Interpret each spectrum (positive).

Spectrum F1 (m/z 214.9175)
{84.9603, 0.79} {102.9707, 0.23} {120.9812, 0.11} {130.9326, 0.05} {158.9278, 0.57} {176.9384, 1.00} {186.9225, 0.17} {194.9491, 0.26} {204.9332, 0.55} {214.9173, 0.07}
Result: Reads as inorganic or metal-containing ion. Estimated probability 0.80. tR 0.6 min.

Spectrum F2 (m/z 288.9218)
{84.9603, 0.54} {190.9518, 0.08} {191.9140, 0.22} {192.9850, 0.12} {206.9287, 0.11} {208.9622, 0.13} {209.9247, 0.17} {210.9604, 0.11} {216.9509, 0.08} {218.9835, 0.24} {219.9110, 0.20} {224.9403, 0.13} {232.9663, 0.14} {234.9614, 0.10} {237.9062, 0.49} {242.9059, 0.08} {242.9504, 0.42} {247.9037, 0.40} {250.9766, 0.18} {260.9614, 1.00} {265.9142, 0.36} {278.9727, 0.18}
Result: Reads as inorganic or metal-containing ion. Estimated probability 0.65. tR 0.5 min.

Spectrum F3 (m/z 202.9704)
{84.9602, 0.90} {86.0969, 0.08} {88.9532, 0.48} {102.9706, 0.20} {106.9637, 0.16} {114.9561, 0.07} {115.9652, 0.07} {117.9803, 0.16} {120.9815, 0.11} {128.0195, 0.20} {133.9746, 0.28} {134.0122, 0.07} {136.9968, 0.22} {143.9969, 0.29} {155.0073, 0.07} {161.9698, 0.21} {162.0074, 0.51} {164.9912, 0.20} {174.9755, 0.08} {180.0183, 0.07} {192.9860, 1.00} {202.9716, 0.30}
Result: No formula scored well. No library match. tR 0.5 min.

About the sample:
Source given for the study: environmental samples
MS platform: Q Exactive
Preparation in this study: XAD resin in situ extraction of marine sediment; methanol elution; LC-MS/MS on Q Exactive.
Extract: XAD resin in situ extraction
Material: marine sediment
Data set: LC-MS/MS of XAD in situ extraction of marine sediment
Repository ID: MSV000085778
